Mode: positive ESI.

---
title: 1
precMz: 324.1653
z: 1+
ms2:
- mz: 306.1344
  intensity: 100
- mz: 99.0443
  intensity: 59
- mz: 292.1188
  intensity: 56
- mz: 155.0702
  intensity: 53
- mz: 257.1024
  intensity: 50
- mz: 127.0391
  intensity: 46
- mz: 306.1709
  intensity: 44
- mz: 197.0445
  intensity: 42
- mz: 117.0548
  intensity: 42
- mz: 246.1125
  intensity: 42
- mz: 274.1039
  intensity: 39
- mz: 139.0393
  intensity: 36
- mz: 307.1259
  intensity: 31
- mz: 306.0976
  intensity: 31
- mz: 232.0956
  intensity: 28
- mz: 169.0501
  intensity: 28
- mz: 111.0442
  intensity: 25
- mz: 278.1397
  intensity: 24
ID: Fragments with one fitting formula: 117.0548 C5H9O3+, 111.0442 C6H7O2+, 99.0443 C5H7O2+. Retention 228 s.

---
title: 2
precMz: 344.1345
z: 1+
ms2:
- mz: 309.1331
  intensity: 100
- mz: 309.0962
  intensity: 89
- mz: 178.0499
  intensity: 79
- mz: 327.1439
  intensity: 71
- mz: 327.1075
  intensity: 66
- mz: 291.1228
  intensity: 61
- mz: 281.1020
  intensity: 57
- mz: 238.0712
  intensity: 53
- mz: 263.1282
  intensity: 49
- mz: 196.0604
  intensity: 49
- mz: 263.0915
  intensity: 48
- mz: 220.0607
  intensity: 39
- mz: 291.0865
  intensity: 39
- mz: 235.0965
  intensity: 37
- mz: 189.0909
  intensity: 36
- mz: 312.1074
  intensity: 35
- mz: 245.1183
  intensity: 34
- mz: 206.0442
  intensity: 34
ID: Not annotated. Retention 228 s.

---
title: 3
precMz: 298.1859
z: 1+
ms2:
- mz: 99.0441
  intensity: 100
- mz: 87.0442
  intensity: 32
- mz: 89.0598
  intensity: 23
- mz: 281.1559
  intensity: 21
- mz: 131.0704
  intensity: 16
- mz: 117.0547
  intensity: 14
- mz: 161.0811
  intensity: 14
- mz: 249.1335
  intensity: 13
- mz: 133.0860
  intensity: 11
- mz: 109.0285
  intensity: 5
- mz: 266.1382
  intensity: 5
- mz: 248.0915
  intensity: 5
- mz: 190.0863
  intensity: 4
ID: Fragments with one fitting formula: 133.0860 C6H13O3+, 89.0598 C4H9O2+, 87.0442 C4H7O2+. Possible markers: 89.0598 (polyethylene glycol unit). Retention 229 s.

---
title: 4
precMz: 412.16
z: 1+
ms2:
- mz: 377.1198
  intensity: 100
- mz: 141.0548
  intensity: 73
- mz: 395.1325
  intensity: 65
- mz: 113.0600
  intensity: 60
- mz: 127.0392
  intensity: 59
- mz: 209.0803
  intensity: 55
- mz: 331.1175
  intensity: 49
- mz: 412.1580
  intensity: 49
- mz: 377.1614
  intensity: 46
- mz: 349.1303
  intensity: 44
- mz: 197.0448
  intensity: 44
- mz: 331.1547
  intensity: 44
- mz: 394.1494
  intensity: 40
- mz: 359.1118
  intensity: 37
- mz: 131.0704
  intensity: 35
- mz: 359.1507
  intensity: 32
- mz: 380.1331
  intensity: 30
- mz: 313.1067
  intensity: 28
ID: Fragments with one fitting formula: 141.0548 C7H9O3+, 131.0704 C6H11O3+, 127.0392 C6H7O3+, 113.0600 C6H9O2+. Retention 229 s.

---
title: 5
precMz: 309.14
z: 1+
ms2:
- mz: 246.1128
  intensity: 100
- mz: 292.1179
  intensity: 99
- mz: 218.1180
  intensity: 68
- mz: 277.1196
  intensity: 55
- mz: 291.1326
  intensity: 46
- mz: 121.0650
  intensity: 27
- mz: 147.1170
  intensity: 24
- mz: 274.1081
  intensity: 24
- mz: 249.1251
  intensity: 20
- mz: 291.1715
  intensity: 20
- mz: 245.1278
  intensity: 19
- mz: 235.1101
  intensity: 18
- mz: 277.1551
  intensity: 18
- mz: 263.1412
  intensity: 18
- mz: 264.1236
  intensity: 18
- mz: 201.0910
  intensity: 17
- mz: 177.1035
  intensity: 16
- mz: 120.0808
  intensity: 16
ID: Reads as calcium adduct ion (CaC10H27N3O3S+). (p = 0.59). Retention 230 s.

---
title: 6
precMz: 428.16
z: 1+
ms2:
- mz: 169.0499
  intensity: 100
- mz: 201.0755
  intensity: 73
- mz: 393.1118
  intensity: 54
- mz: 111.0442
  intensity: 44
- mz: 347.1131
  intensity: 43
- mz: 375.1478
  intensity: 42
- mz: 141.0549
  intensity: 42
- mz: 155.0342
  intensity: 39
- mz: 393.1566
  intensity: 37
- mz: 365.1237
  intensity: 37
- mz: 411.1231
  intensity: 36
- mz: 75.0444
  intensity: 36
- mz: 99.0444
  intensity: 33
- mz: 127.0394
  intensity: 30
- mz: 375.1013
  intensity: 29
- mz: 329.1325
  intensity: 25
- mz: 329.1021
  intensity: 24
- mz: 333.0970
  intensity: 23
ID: Likely metal adduct ion. This scan alone may not settle the call. (p = 0.73). Retention 231 s.

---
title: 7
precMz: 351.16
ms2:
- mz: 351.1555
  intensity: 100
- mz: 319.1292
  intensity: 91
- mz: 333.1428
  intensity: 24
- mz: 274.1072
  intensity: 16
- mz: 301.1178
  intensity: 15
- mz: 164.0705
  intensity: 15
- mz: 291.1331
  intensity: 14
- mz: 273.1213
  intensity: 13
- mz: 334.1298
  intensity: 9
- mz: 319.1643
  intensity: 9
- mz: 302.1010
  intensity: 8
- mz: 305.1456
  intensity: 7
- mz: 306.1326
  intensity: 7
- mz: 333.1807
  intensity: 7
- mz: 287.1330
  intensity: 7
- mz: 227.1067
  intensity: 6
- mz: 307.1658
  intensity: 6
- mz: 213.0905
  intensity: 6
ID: Unassigned. Retention 231 s.

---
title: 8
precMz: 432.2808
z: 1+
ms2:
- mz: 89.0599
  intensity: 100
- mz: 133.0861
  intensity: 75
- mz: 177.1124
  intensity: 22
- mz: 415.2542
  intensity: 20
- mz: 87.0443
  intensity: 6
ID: Fragments with one fitting formula: 133.0861 C6H13O3+, 89.0599 C4H9O2+, 87.0443 C4H7O2+. Possible markers: 133.0861 (polyethylene glycol unit), 89.0599 (polyethylene glycol unit). Retention 232 s.

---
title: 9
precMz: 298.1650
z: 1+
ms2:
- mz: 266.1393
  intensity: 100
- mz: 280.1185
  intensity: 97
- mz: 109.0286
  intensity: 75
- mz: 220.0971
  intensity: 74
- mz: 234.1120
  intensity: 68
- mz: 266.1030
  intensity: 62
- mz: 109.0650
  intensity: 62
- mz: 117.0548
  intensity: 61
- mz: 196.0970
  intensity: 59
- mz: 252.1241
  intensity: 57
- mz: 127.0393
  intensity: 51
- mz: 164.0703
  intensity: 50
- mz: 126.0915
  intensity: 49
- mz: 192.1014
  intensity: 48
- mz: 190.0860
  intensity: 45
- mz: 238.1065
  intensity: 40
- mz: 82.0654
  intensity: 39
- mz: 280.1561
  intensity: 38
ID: Fragments with one fitting formula: 127.0393 C6H7O3+, 126.0915 C7H12NO+, 117.0548 C5H9O3+, 109.0650 C7H9O+, 109.0286 C6H5O2+, 82.0654 C5H8N+. Retention 232 s.

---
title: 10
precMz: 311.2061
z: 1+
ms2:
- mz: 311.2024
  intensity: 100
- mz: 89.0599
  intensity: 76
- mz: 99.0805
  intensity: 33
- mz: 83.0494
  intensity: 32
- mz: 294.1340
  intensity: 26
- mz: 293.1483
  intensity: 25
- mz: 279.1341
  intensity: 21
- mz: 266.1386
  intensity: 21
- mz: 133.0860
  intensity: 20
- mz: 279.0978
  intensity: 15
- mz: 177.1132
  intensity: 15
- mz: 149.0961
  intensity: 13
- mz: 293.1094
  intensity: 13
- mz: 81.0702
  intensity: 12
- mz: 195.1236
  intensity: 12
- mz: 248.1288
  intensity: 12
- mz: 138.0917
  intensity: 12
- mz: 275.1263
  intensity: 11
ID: Fragments with one fitting formula: 133.0860 C6H13O3+, 99.0805 C6H11O+, 89.0599 C4H9O2+, 83.0494 C5H7O+, 81.0702 C6H9+. Possible markers: 133.0860 (polyethylene glycol unit), 89.0599 (polyethylene glycol unit). Retention 233 s.

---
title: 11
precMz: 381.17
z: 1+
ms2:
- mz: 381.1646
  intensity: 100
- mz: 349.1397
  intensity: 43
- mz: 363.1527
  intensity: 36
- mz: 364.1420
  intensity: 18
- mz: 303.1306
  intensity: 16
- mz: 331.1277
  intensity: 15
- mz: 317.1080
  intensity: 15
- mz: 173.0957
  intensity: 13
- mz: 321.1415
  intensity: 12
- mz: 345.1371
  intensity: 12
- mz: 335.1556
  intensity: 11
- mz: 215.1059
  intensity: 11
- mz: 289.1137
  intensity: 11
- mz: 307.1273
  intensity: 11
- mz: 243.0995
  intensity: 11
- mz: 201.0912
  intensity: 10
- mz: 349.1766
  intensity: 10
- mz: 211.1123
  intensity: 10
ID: No confident match or formula. Retention 234 s.

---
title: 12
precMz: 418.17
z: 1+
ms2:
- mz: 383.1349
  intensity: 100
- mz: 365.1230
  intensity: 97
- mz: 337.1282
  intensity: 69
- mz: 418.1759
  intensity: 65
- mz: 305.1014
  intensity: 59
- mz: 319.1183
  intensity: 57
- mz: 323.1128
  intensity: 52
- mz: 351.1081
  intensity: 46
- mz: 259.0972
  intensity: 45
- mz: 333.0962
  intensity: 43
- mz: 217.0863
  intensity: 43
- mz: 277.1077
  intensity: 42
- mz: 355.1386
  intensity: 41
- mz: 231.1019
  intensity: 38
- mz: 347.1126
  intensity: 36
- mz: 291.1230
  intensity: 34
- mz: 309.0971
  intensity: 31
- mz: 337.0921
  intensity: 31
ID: No annotation. Retention 234 s.

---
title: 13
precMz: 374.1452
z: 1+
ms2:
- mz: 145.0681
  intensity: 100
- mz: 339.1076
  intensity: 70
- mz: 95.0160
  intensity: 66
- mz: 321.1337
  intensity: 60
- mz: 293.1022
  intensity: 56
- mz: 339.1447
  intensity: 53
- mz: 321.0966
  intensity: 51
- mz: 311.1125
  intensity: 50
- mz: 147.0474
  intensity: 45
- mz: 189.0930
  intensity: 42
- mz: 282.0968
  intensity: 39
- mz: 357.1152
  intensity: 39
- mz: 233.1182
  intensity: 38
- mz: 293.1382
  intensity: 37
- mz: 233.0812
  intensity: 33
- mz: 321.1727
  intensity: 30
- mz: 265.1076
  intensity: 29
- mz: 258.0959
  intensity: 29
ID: Not annotated. Retention 235 s.

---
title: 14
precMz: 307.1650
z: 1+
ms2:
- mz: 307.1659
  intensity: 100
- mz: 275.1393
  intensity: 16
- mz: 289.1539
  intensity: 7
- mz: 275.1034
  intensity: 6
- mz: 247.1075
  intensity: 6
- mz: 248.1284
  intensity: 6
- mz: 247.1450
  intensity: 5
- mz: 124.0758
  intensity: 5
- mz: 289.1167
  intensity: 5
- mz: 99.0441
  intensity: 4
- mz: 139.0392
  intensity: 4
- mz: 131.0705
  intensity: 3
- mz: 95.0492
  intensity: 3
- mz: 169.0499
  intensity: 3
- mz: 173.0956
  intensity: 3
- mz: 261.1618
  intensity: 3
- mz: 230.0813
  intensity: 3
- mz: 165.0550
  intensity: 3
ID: Fragments with one fitting formula: 139.0392 C7H7O3+, 131.0705 C6H11O3+, 124.0758 C7H10NO+, 99.0441 C5H7O2+, 95.0492 C6H7O+. Retention 237 s.

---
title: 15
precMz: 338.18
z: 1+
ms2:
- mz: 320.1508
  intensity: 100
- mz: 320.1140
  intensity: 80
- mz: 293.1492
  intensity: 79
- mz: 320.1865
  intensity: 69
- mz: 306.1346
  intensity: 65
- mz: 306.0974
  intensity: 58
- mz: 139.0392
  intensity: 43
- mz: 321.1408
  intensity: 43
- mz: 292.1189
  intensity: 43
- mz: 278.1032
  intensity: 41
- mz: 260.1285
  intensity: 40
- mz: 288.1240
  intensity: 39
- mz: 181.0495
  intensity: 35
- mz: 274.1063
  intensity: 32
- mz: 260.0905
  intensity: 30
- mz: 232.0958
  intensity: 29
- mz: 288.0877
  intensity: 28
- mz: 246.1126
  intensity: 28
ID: Fragments with one fitting formula: 139.0392 C7H7O3+. Retention 238 s.

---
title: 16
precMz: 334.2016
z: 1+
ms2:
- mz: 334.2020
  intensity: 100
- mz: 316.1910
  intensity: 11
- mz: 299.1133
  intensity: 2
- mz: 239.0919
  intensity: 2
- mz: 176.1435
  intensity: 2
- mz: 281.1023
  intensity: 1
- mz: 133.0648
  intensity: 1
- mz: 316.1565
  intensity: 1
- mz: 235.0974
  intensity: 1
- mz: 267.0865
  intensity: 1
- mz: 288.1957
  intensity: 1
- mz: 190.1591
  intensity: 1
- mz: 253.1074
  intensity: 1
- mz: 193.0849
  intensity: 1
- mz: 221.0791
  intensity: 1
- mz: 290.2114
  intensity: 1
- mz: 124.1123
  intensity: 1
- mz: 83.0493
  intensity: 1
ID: Fragments with one fitting formula: 124.1123 C8H14N+, 83.0493 C5H7O+. Retention 239 s.

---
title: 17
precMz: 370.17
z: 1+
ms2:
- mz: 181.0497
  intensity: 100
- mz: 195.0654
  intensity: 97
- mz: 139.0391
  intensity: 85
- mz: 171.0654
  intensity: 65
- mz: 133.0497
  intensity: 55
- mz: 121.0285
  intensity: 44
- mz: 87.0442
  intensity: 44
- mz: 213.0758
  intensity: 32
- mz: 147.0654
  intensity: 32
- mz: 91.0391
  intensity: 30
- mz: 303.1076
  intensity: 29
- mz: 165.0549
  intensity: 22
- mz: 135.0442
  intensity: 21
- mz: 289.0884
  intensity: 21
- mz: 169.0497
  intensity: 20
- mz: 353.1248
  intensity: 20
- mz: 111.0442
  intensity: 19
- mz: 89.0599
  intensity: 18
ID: Fragments with one fitting formula: 139.0391 C7H7O3+, 111.0442 C6H7O2+, 91.0391 C3H7O3+, 89.0599 C4H9O2+, 87.0442 C4H7O2+. Possible markers: 89.0599 (polyethylene glycol unit). Retention 240 s.

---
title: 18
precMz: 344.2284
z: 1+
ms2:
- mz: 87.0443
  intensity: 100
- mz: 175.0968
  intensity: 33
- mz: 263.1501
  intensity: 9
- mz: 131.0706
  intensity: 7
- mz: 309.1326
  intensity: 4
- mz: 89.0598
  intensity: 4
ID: Fragments with one fitting formula: 131.0706 C6H11O3+, 87.0443 C4H7O2+. Retention 241 s.

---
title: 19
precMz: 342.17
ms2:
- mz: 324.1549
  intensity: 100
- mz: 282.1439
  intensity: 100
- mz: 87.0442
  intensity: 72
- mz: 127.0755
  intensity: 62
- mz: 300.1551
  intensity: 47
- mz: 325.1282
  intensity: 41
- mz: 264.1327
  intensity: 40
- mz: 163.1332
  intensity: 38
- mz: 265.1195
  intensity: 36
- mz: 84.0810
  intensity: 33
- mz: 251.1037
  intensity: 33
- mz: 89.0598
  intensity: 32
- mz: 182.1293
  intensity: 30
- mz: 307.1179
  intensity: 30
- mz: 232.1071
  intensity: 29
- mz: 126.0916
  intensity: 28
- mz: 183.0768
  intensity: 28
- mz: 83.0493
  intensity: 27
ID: Fragments with one fitting formula: 163.1332 C8H19O3+, 127.0755 C7H11O2+, 126.0916 C7H12NO+, 89.0598 C4H9O2+, 87.0442 C4H7O2+, 84.0810 C5H10N+, 83.0493 C5H7O+. Possible markers: 89.0598 (polyethylene glycol unit), 84.0810 (lysine or pipecolate immonium). Retention 242 s.

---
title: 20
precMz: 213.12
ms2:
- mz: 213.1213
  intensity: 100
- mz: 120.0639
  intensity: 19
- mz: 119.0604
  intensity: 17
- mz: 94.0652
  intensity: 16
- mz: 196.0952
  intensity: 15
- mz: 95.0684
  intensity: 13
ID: No confident match or formula. Retention 243 s.

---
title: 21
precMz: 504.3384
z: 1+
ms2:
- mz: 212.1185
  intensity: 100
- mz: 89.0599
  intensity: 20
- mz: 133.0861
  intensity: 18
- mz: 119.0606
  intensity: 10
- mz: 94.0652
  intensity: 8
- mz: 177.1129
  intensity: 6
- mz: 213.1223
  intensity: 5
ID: Fragments with one fitting formula: 133.0861 C6H13O3+, 119.0606 C7H7N2+, 94.0652 C6H8N+, 89.0599 C4H9O2+. Possible markers: 133.0861 (polyethylene glycol unit), 89.0599 (polyethylene glycol unit). Retention 244 s.

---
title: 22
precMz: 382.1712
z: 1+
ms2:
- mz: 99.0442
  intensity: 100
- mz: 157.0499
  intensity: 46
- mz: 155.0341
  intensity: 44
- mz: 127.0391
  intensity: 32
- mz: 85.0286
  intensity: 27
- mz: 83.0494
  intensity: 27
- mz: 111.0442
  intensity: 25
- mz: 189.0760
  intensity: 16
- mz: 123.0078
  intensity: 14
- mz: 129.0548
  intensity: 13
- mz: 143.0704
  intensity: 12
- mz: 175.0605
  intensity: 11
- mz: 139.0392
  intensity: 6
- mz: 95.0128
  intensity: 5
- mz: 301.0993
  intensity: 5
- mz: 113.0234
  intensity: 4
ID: Fragments with one fitting formula: 157.0499 C7H9O4+, 143.0704 C7H11O3+, 139.0392 C7H7O3+, 129.0548 C6H9O3+, 127.0391 C6H7O3+, 111.0442 C6H7O2+, 99.0442 C5H7O2+, 95.0128 C5H3O2+, 85.0286 C4H5O2+, 83.0494 C5H7O+. Retention 245 s.

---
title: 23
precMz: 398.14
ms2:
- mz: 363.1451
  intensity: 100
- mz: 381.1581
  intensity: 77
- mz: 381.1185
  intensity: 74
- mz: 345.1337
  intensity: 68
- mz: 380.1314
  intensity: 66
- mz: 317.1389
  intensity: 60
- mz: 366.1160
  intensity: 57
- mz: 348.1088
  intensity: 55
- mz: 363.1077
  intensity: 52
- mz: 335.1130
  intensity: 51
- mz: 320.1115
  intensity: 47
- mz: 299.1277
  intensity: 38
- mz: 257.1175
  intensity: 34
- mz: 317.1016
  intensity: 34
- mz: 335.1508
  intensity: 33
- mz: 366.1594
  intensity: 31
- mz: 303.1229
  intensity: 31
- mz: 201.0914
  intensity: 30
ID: No annotation. Retention 246 s.

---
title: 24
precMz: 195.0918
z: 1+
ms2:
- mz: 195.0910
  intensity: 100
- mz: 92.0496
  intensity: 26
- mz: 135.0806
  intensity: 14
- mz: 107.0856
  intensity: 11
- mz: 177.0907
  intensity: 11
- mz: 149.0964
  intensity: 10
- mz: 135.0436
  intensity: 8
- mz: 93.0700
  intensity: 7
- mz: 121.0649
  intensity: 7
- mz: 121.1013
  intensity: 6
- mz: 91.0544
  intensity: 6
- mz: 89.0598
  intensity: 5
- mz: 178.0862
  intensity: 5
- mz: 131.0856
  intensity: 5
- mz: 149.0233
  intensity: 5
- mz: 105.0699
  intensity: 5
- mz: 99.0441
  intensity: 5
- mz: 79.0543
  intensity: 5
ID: Fragments with one fitting formula: 131.0856 C10H11+, 121.1013 C9H13+, 107.0856 C8H11+, 105.0699 C8H9+, 93.0700 C7H9+, 91.0544 C7H7+, 79.0543 C6H7+. Possible markers: 91.0544 (benzyl or tropylium). Retention 246 s.

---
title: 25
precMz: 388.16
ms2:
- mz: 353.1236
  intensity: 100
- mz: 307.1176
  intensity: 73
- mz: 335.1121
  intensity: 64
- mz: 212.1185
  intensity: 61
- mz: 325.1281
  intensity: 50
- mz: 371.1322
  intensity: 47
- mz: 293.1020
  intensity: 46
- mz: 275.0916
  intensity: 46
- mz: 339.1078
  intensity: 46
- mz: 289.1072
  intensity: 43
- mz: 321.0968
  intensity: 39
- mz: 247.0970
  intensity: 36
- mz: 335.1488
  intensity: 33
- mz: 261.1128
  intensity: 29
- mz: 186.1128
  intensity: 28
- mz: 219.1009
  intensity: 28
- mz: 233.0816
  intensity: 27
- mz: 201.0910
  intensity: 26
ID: Not annotated. Retention 246 s.

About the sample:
Species named by the depositors: Coral reef
Study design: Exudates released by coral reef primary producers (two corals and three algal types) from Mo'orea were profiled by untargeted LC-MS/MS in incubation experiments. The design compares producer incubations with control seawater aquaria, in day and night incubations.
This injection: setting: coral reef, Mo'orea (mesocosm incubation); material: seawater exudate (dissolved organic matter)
Title: IIN - Coral Reef Metabolites Moorea
